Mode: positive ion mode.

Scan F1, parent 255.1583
[97.0686 129] / [109.0993 78] / [125.1001 81] / [135.1136 96] / [149.1313 108] = C11H17+ / [150.1304 87] / [167.1376 78] / [172.0784 90] / [186.0717 93] / [195.1379 999] = C12H19O2+ loss of C2H4O2 / [208.0338 87] / [236.9224 87] / [238.1415 75] / [255.1600 449] = precursor
-> Best ion formula, uncertain: C14H23O4+. Estimated probability 0.75. It comes off at 4.6 min.

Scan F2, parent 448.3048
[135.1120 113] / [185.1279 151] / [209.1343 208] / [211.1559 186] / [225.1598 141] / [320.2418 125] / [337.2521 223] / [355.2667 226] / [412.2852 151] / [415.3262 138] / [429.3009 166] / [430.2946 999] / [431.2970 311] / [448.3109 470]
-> Composition C26H42NO5+; not identified further. It comes off at 4.6 min.

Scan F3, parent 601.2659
[189.1600 43] / [201.1616 53] = C15H21+ / [212.1295 47] / [257.1281 54] = C15H17N2O2+ / [285.1186 61] = C11H17N4O5+ / [288.1506 63] / [297.2537 42] / [299.1386 999] = C17H19N2O3+ / [300.1411 150] / [301.1496 48] = C12H21N4O5+ / [303.1349 90] / [369.3108 77] / [387.3211 124] / [601.2626 98]
-> Best ion formula, uncertain: C33H37N4O7+. This scan alone may not settle the call. Estimated probability 0.73. It comes off at 4.7 min.

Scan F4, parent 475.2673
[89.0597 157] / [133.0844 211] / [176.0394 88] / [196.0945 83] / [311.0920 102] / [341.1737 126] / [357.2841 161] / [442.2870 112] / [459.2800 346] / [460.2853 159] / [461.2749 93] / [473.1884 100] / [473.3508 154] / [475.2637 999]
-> Low-mass fragments fit 89.0597 C4H9O2+. It comes off at 4.7 min.

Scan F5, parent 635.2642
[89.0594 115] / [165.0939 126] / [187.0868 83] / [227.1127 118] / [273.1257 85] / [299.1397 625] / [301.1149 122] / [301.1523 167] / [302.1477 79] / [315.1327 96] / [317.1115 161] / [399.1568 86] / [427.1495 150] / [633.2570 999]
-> Low-mass fragments fit 89.0594 C4H9O2+. It comes off at 4.7 min.

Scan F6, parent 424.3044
[133.1010 43] = C10H13+ / [159.1163 46] = C12H15+ / [183.1163 67] = C14H15+ / [245.1520 72] / [271.1655 44] / [283.2011 60] / [335.2383 74] / [336.2354 43] / [353.2454 253] = C24H33O2+ loss of H9NO3 / [371.2569 999] = C24H35O3+ loss of 2 H2O + NH3 / [372.2622 268] / [373.2675 60] / [389.2720 42] / [424.3051 349] = precursor
-> [M+NH4]+ of C24H38O5; probably 3-Dehydrocholic acid, CC(CCC(=O)O)C1CCC2C3C(O)CC4CC(=O)CCC4(C)C3CC(O)C12C or a near isomer. Estimated probability 0.83. It comes off at 4.7 min.
Candidates for C24H38O5 [M+NH4]+, with the chance of each: 3-Dehydrocholic acid, CC(CCC(=O)O)C1CCC2C3C(O)CC4CC(=O)CCC4(C)C3CC(O)C12C, p=0.37 | something else, p=0.63

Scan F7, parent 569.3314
[141.0164 57] / [159.0279 31] / [201.1641 30] / [215.1779 27] / [247.1682 31] / [275.1998 30] / [339.2699 30] / [355.2633 27] / [357.2782 999] = C24H37O2+ / [358.2814 236] / [359.2858 39] / [375.2877 65] = C24H39O3+ / [515.2996 26] / [533.3132 61]
-> C30H49O10+; most likely C30H48O10 as [M+H]+. No structure assigned. Estimated probability 0.76. It comes off at 4.7 min.
Candidates for C30H48O10 [M+H]+, with the chance of each: CC(CCC(=O)O)C1CCC2C3C(O)CC4CC(OC5OC(C(=O)O)C(O)C(O)C5O)CCC4(C)C3CCC12C, p=0.04 | chenodeoxycholoyl-24-O-(beta-glucuronate), CC(CCC(=O)OC1OC(C(=O)O)C(O)C(O)C1O)C1CCC2C3C(O)CC4CC(O)CCC4(C)C3CCC12C, p=0.03 | hyodeoxycholate 6-O-(beta-glucuronate), CC(CCC(=O)O)C1CCC2C3CC(OC4OC(C(=O)O)C(O)C(O)C4O)C4CC(O)CCC4(C)C3CCC12C, p=0.03 | something else, p=0.90

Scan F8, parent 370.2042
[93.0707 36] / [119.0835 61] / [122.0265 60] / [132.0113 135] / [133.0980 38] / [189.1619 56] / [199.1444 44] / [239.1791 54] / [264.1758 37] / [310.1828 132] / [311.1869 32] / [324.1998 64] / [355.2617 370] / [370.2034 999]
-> Best ion formula, uncertain: C19H32NO4S+. This scan alone may not settle the call. It comes off at 4.8 min.

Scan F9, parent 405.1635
[210.0946 157] / [226.0889 109] / [227.0890 78] = C11H15O5+ / [254.0791 123] = C15H12NO3+ / [255.0903 269] = C18H11N2+ / [256.0920 133] / [284.0774 81] / [301.0798 959] = C15H13N2O5+ / [302.0801 269] = C19H12NO3+ / [317.0820 123] / [343.1284 999] = C18H19N2O5+ loss of C2H6O2 / [344.1352 272] = C18H20N2O5+• / [345.1101 561] / [346.1066 152]
-> C20H25N2O7+; most likely C20H24N2O7 as [M+H]+. No structure assigned. Estimated probability 0.96. It comes off at 4.8 min.
Candidates for C20H24N2O7 [M+H]+, with the chance of each: CC1=C(C(=O)OCCO)C(c2cccc([N+](=O)[O-])c2)C(C(=O)OC(C)C)=C(C)N1, p=0.18 | CCCOC(=O)C1=C(C)NC(C)=C(C(=O)OCCO)C1c1cccc([N+](=O)[O-])c1 (in silico), p=0.03 | something else, p=0.79

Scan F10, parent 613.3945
[127.1090 58] / [141.0162 79] / [175.1464 72] = C13H19+ / [215.1779 65] = C16H23+ / [241.0978 62] / [255.1162 57] = C20H15+ / [299.1383 280] / [365.3201 180] / [383.3298 999] = C27H43O+ / [384.3359 275] / [401.3412 428] = C27H45O2+ / [402.3472 99] / [419.3527 69] / [559.3611 74] = C33H51O7+ loss of 3 H2O
-> C33H57O10+; most likely C33H56O10 as [M+H]+. No structure assigned. Likely class: Steroids and steroid derivatives. Estimated probability 0.86. It comes off at 4.8 min.

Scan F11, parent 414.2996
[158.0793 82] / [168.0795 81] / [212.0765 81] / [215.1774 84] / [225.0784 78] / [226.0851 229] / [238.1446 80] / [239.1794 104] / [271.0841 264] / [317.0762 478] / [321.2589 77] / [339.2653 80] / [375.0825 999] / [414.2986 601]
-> Composition C26H40NO3+; not identified further. This scan alone may not settle the call. Some main peaks are unassigned, so the spectrum may be mixed. It comes off at 4.9 min.

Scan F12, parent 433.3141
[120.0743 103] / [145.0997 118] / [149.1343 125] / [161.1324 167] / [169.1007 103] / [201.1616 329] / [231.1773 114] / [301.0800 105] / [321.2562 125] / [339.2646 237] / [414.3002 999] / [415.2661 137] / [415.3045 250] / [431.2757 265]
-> Best ion formula, uncertain: C23H45O7+. Possibly formed in the source. It comes off at 4.9 min.

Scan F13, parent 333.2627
[81.0698 170] = C6H9+ / [119.0844 106] = C9H11+ / [121.0980 149] / [123.1177 83] / [127.1126 98] / [135.1178 82] / [146.1272 78] / [169.1219 138] = C10H17O2+ / [201.1461 79] / [203.1241 103] / [233.2267 81] / [279.2311 999] = C18H31O2+ loss of 3 H2O / [280.2339 144] / [297.2404 172] = C18H33O3+ loss of 2 H2O
-> Composition C18H37O5+; not identified further. This scan alone may not settle the call. Estimated probability 0.92. It comes off at 4.9 min.

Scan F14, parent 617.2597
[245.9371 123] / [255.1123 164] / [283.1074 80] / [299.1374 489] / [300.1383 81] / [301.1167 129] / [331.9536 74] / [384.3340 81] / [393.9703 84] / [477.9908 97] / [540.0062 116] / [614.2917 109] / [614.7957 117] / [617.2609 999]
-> C33H37N4O8+; most likely C33H36N4O8 as [M+H]+. No structure assigned. It comes off at 5.0 min.

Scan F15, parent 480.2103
[162.1122 161] = C7H16NO3+ / [194.0798 463] = C10H12NO3+ / [195.0802 284] = C14H11O+ / [239.0844 129] = C19H11+ / [286.1632 123] = C14H24NO5+ / [287.1393 542] = C16H19N2O3+ / [288.1425 334] = C13H22NO6+ / [297.1270 258] = C22H17O+ / [299.1382 999] = C17H19N2O3+ / [373.1317 141] / [391.1566 117] / [478.1789 167] / [478.2064 152] / [480.2163 437]
-> Best ion formula, uncertain: C26H30N3O6+. This scan alone may not settle the call. Estimated probability 0.60. It comes off at 5.0 min.

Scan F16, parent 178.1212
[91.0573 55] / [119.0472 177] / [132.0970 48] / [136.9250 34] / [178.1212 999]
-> Composition C11H16NO+; not identified further. This scan alone may not settle the call. It comes off at 5.0 min.

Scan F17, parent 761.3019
[226.1091 32] / [239.1210 41] / [241.1334 241] = C15H17N2O+ / [242.1400 38] / [254.1333 28] / [281.1295 71] = C22H17+ / [283.1437 47] = C17H19N2O2+ / [299.1395 212] = C20H17N3+• / [457.1532 75] = C18H25N4O10+ / [475.1179 57] / [475.1704 999] / [476.1734 226] / [477.1769 60] / [761.3043 152] = precursor
-> Best ion formula, uncertain: C39H45N4O12+. Estimated probability 0.61. It comes off at 5.0 min.
Candidates for C39H44N4O12 [M+H]+, with the chance of each: Bilirubin glucuronide, C=CC1=C(C)C(=Cc2[nH]c(Cc3[nH]c(C=C4NC(=O)C(C)=C4C=C)c(C)c3CCC(=O)O)c(CCC(=O)OC3OC(C(=O)O)C(O)C(O)C3O)c2C)NC1=O, p=0.16 | C=CC1=C(C)C(=Cc2[nH]c(Cc3c(CCC(=O)O)c(C)c(C=C4NC(=O)C(C)=C4C=C)n3C3OC(C(=O)O)C(O)C(O)C3O)c(CCC(=O)O)c2C)NC1=O (in silico), p=0.06 | mono(glucosyluronic acid)bilirubin, C=CC1=C(C)C(=Cc2[nH]c(Cc3[nH]c(C=C4NC(=O)C(C)=C4C=C)c(C)c3CCC(=O)OC3OC(C(=O)O)C(O)C(O)C3O)c(CCC(=O)O)c2C)NC1=O, p=0.05 | C=CC1=C(C)C(=Cc2[nH]c(Cc3[nH]c(C=C4NC(=O)C(C)=C4C=C)c(C)c3CCC(=O)O)c(CCC(=O)OC3C(O)C(O)OC(C(=O)O)C3O)c2C)NC1=O, p=0.03 | something else, p=0.70

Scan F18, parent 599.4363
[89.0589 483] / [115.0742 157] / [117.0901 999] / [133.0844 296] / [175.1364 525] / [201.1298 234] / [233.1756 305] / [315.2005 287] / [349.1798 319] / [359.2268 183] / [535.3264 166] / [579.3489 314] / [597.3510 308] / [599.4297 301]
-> [M+H]+ of C30H62O11; best candidate, uncertain: PPG (10), CC(O)COC(C)COC(C)COC(C)COC(C)COC(C)COC(C)COC(C)COC(C)COC(C)CO. It comes off at 5.1 min.

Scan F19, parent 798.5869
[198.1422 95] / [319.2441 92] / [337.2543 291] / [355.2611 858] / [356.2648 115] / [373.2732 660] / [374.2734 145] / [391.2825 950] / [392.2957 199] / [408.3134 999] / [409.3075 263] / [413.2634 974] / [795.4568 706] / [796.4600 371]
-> Best ion formula, uncertain: C48H80NO8+. This ion alone may not settle the call. It comes off at 5.1 min.

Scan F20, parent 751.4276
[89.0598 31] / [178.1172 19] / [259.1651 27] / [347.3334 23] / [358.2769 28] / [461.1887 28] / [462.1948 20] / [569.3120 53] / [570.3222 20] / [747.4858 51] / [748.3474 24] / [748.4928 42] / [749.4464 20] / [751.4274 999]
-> Low-mass fragments fit 89.0598 C4H9O2+. It comes off at 5.1 min.

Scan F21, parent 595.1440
[149.0242 271] / [193.0490 999] = C10H9O4+ / [194.0548 160] / [195.0574 70] / [237.0744 435] = C12H13O5+ / [238.0787 72] / [322.1519 77] / [366.1644 97] / [385.0908 423] = C20H17O8+ / [388.6838 61] / [429.1204 343] / [430.1154 76] / [577.1357 634] / [578.1343 190]
-> C30H27O13+; most likely C30H26O13 as [M+H]+. No structure assigned. This scan alone may not settle the call. Estimated probability 0.75. It comes off at 5.1 min.
Candidates for C30H26O13 [M+H]+, with the chance of each: O=C(O)c1ccc(C(=O)OCCOC(=O)c2ccc(C(=O)OCCOC(=O)c3ccc(C(=O)OCCO)cc3)cc2)cc1, p=0.31 | O=C(O)c1ccc(C(=O)OCCOCCOCCOC(=O)c2ccc(C(=O)OC(=O)c3cccc(C(=O)O)c3)cc2)cc1, p=0.08 | something else, p=0.61

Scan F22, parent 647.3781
[121.0992 69] / [147.1147 60] / [175.1472 58] = C13H19+ / [217.1600 58] / [271.1392 73] / [299.1270 63] = C18H19O4+ / [357.2450 55] / [407.3288 64] = C29H43O+ / [452.7351 61] / [453.3359 999] = C30H45O3+ / [454.3345 300] / [475.1537 69] / [645.3429 56] / [647.3786 592] = precursor
-> C36H55O10+; most likely C36H54O10 as [M+H]+. No structure assigned. Estimated probability 0.77. It comes off at 5.2 min.
Candidates for C36H54O10 [M+H]+, with the chance of each: CC1(C(=O)O)CCC2(C)CCC3(C)C(=CC(=O)C4C5(C)CCC(OC6OC(C(=O)O)C(O)C(O)C6O)C(C)(C)C5CCC43C)C2C1, p=0.20 | CC1(C)CCC2(C(=O)O)CCC3(C)C(=CCC4C5(C)CCC(OC6OC7C(O)C(=O)OC7C6O)C(C)(CO)C5CCC43C)C2C1O, p=0.05 | something else, p=0.75

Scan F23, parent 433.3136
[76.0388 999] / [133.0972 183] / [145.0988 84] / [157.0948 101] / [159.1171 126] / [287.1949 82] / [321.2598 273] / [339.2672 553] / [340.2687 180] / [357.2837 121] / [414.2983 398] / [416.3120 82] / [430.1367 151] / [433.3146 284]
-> Low-mass fragments fit 76.0388 C2H6NO2+. It comes off at 5.2 min.

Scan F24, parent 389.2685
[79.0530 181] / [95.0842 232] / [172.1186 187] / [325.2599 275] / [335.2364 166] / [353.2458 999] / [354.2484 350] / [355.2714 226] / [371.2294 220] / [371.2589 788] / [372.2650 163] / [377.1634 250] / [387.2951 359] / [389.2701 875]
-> Neutral losses: 2 H2O to 353.2458, 3 H2O to 335.2364. Low-mass fragments fit 95.0842 C7H11+, 79.0530 C6H7+. It comes off at 5.2 min.

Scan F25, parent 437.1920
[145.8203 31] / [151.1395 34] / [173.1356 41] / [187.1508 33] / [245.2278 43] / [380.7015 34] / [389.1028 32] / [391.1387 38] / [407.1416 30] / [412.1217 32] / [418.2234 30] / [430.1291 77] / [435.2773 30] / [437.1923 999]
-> Best ion formula, uncertain: C24H30NaO6+. This scan alone may not settle the call. It comes off at 5.3 min.

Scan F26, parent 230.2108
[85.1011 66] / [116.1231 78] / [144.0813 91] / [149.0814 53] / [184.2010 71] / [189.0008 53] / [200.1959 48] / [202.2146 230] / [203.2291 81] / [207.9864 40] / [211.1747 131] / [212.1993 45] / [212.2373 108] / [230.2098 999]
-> Best ion formula, uncertain: C13H28NO2+. It comes off at 5.3 min.

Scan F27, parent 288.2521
[84.0816 180] / [88.0730 369] / [96.0869 98] / [97.0989 76] / [106.0856 999] = C4H12NO2+ / [107.0816 82] / [109.0983 65] / [145.0778 68] / [183.1678 93] / [227.1992 131] = C14H27O2+ loss of C2H7NO / [242.2386 139] / [270.2414 207] = C16H32NO2+ loss of H2O / [271.2078 115] / [288.2523 876] = precursor
-> [M+H]+ of C16H33NO3; a weak lead is Lauryl diethanolamide, CCCCCCCCCCCC(=O)N(CCO)CCO or something close to it. This scan alone may not settle the call. Estimated probability 0.54. It comes off at 5.3 min.
Candidates for C16H33NO3 [M+H]+, with the chance of each: Lauryl diethanolamide, CCCCCCCCCCCC(=O)N(CCO)CCO, p=0.35 | something else, p=0.65

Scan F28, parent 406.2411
[80.0581 77] / [95.0796 77] / [107.0913 124] / [113.1363 92] / [149.1314 999] = C11H17+ / [150.1353 96] / [165.0349 77] / [174.0549 92] = C10H8NO2+ / [269.1775 119] = C18H23NO+• / [281.0593 89] / [327.2218 111] / [329.1966 692] / [330.1982 106] / [343.1414 84]
-> Best ion formula, uncertain: C19H36NO8+. This scan alone may not settle the call. Estimated probability 0.82. It comes off at 5.3 min.

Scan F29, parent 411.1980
[107.0856 38] = C8H11+ / [116.0676 28] / [149.1325 143] = C11H17+ / [150.1386 25] / [218.9943 19] / [233.0060 20] / [273.0073 18] / [283.1814 21] / [291.1544 51] = C15H24NaO4+ / [351.1166 22] / [351.1776 129] / [352.1839 33] / [409.2251 31] / [411.1994 999] = precursor
-> Best ion formula, uncertain: C19H32NaO8+. Estimated probability 0.87. It comes off at 5.3 min.

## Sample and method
Sample origin: Homo sapiens
MS platform: maXis impact HD
Study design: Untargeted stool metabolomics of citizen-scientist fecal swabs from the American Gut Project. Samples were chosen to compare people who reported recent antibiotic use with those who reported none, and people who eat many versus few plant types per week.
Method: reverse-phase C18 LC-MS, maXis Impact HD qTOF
Extract: 90% ethanol-water
Material: stool (fecal swab)
Data set: American Gut Phase 1 - Metabolomics
Accession: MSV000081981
